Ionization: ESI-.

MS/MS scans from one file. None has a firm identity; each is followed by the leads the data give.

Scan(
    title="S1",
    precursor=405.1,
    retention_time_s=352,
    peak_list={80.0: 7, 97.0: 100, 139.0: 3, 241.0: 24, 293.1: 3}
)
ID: Ion C16H21O10S-, likely [M-H]- of C16H22O10S; structure open.

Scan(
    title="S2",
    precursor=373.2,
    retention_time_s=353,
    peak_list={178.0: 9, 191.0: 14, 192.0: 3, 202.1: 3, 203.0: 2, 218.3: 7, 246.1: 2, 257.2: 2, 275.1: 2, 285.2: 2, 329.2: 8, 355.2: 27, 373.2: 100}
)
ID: Assigned ions: 329.2 C20H25O4-, 285.2 C19H25O2-, 191.0 C10H7O4-. Composition C21H25O6-; not identified further.

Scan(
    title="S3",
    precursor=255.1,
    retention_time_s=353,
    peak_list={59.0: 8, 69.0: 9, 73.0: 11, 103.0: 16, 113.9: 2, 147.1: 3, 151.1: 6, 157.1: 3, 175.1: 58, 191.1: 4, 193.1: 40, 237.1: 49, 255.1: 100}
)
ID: Composition C13H19O5-; not identified further.

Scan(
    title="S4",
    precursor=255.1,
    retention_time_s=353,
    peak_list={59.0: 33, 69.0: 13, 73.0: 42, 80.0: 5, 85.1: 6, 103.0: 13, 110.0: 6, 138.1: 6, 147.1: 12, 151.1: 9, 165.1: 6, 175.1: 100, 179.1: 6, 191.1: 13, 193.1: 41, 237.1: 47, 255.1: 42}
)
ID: Composition C13H19O5-; not identified further.

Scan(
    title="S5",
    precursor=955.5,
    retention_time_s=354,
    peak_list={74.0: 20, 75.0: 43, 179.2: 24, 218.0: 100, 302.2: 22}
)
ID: Best ion formula, uncertain: C47H71O20-. This scan alone may not settle the call.

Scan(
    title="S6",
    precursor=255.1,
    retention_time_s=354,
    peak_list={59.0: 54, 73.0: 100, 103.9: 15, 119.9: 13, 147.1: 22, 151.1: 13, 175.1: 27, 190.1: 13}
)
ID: Composition C13H19O5-; not identified further.

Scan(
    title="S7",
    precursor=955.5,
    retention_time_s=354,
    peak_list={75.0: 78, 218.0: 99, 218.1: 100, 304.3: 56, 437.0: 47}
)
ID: Best ion formula, uncertain: C47H71O20-. This scan alone may not settle the call.

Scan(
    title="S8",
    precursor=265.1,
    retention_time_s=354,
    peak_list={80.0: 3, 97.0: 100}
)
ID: [M-H]- of C12H26O4S: Dodecyl sulfate, CCCCCCCCCCCCOS(=O)(=O)O, or an isomer much like it.

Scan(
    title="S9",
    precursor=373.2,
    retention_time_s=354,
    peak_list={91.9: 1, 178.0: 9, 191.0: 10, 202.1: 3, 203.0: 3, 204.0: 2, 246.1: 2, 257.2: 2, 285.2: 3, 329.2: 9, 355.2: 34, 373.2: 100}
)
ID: Fragments: 355.2 C21H23O5-, 329.2 C20H25O4-, 285.2 C19H25O2-, 191.0 C10H7O4-. Likely CC(=CCc1c(O)c(C)c2c(c1O)C(=O)OC2)CCC=C(C)CCC(=O)O (C21H26O6, [M-H]-). Likely class: Prenol lipids.
Candidates for C21H26O6 [M-H]-, with the chance of each: CC(=CCc1c(O)c(C)c2c(c1O)C(=O)OC2)CCC=C(C)CCC(=O)O (0.74); COc1c(C)c2c(c(O)c1CC=C(C)C1CCCCC1C(=O)O)C(=O)OC2 (0.03); not listed (0.23)

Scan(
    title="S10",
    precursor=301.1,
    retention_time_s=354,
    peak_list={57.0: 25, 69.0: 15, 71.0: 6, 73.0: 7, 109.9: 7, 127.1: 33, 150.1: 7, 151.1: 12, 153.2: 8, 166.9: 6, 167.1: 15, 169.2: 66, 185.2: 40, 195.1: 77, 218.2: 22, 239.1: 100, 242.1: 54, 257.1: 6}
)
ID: [M-H]- of C14H22O7; best candidate, uncertain: 3-hydroxy-4-octyl-5-oxooxolane-2,3-dicarboxylic acid, CCCCCCCCC1C(=O)OC(C(=O)O)C1(O)C(=O)O. Likely class: Carboxylic acids and derivatives.
Candidates for C14H22O7 [M-H]-, with the chance of each: 3-hydroxy-4-octyl-5-oxooxolane-2,3-dicarboxylic acid, CCCCCCCCC1C(=O)OC(C(=O)O)C1(O)C(=O)O (0.57); not listed (0.43)

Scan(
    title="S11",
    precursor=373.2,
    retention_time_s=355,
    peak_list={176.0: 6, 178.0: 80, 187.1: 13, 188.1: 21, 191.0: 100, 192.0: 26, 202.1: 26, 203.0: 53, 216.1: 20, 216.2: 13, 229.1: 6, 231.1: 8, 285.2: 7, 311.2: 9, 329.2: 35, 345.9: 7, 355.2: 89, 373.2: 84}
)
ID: Composition C21H25O6-; not identified further. Likely class: Prenol lipids.

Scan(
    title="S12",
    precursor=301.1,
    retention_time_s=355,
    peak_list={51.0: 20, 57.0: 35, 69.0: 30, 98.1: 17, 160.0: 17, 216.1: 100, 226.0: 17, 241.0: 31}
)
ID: Composition C14H21O7-; not identified further. This scan alone may not settle the call.

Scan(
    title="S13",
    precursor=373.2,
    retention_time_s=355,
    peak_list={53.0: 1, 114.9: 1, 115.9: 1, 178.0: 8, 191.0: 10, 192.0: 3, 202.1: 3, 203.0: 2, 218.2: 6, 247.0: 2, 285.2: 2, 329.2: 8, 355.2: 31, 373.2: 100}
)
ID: Assigned ions: 355.2 C21H23O5-, 329.2 C20H25O4-. Likely CC(=CCc1c(O)c(C)c2c(c1O)C(=O)OC2)CCC=C(C)CCC(=O)O (C21H26O6, [M-H]-). Likely class: Prenol lipids.
Candidates for C21H26O6 [M-H]-, with the chance of each: CC(=CCc1c(O)c(C)c2c(c1O)C(=O)OC2)CCC=C(C)CCC(=O)O (0.73); COc1c(C)c2c(c(O)c1CC=C(C)C1CCCCC1C(=O)O)C(=O)OC2 (0.03); not listed (0.24)

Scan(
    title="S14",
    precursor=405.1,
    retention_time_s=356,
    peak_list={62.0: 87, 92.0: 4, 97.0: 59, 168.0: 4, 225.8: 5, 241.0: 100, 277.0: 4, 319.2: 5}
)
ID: Composition C16H21O10S-; not identified further. This scan alone may not settle the call.

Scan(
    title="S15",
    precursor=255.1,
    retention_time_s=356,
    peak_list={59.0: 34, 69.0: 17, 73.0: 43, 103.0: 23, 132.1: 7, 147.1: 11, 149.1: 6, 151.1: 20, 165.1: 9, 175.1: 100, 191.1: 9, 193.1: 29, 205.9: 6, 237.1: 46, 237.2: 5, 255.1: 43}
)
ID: Fragments: 237.1 C13H17O4-, 149.1 C10H13O-, 147.1 C11H15-. Composition C13H19O5-; not identified further.

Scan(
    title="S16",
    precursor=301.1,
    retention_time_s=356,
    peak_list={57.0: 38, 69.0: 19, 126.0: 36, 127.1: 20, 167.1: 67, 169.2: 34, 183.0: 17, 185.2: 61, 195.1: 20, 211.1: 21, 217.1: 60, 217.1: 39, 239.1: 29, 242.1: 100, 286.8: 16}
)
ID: Fragments: 239.1 C13H19O4-, 195.1 C12H19O2-, 169.2 C11H21O-, 167.1 C11H19O-. Best ion formula, uncertain: C14H21O7-.

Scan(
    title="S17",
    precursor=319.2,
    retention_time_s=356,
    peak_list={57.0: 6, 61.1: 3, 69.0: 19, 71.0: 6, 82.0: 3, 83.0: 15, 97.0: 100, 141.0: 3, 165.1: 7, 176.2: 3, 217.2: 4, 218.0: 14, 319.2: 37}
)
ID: Composition C20H31O3-; not identified further.

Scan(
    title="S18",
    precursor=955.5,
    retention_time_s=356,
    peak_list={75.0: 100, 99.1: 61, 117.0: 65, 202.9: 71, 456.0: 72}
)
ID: Best ion formula, uncertain: C47H71O20-.

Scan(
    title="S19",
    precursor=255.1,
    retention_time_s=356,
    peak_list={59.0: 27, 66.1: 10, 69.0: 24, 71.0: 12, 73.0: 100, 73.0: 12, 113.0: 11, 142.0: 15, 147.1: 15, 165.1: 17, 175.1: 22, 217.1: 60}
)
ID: Composition C13H19O5-; not identified further.

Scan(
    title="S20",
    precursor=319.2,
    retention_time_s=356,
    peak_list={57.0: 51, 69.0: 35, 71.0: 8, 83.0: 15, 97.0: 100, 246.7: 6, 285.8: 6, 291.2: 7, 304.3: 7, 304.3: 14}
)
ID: Composition C20H31O3-; not identified further.

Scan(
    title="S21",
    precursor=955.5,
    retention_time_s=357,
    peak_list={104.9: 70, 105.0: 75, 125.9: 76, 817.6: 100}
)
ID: Best ion formula, uncertain: C47H71O20-. This scan alone may not settle the call.

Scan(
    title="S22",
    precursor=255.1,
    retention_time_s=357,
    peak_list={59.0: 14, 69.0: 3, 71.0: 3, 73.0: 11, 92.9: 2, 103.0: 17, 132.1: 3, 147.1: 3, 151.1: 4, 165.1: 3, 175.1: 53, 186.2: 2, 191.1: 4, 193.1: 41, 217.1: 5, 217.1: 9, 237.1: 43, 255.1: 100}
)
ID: Composition C13H19O5-; not identified further.

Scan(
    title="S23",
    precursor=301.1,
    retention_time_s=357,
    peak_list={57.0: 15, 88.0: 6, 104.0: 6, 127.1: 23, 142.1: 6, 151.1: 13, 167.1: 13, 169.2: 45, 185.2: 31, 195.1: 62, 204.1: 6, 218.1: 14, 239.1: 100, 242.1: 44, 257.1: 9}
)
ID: [M-H]- of C14H22O7; best candidate, uncertain: 3-hydroxy-4-octyl-5-oxooxolane-2,3-dicarboxylic acid, CCCCCCCCC1C(=O)OC(C(=O)O)C1(O)C(=O)O. Likely class: Carboxylic acids and derivatives.
Candidates for C14H22O7 [M-H]-, with the chance of each: 3-hydroxy-4-octyl-5-oxooxolane-2,3-dicarboxylic acid, CCCCCCCCC1C(=O)OC(C(=O)O)C1(O)C(=O)O (0.57); not listed (0.43)

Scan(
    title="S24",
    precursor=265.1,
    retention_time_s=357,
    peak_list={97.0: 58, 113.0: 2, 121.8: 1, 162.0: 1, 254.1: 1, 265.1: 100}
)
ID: Best ion formula, uncertain: C12H25O4S-.

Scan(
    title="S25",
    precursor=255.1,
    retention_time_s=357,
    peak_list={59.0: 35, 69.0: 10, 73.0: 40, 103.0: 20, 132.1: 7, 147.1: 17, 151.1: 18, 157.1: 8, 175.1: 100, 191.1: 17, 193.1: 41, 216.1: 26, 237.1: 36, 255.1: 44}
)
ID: Composition C13H19O5-; not identified further.
